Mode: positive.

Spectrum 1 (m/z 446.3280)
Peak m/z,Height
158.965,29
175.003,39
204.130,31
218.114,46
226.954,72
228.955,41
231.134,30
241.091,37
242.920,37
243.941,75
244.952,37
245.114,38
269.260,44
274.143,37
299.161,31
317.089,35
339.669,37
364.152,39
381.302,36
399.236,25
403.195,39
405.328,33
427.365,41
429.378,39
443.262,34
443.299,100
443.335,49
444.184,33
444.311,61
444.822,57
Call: Ion formula probably C27H44NO4+. It comes off at 654 s.

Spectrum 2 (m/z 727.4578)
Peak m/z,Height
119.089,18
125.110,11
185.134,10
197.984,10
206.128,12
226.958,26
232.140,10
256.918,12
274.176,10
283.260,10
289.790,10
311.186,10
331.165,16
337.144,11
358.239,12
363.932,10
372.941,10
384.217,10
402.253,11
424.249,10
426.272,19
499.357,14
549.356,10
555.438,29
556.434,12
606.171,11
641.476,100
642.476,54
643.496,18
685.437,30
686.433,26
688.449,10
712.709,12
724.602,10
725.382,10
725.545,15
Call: Ion formula probably C39H68O10P+. It comes off at 716 s.

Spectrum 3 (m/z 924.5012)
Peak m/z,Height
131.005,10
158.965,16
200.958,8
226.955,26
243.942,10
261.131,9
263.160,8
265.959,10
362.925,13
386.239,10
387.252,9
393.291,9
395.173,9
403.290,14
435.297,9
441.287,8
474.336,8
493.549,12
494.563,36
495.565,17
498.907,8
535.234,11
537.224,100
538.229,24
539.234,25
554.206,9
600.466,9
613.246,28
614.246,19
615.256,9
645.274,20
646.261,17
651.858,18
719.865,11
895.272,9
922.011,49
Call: Ion formula probably C55H71KN3O7+. Another ion of the same compound would help confirm this. It comes off at 666 s.
Assigned peaks: 613.246: C37H38KN2O4+; 386.239: C17H37KN3O4+; 263.160: C11H23N2O5+; 261.131: C12H21O6+

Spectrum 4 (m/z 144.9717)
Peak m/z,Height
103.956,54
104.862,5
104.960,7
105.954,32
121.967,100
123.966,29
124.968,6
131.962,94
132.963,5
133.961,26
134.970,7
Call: Reads as inorganic or metal-containing ion. It comes off at 745 s.

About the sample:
Species: Cyanobacteria
Mass spectrometer: maXis
Study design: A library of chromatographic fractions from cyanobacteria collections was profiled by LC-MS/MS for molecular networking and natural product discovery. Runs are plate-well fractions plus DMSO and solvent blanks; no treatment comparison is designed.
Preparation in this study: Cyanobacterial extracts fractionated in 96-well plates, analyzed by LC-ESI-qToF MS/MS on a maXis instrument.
Method: LC-ESI-qToF MS/MS, maXis
Dataset: Cyanobacteria
Repository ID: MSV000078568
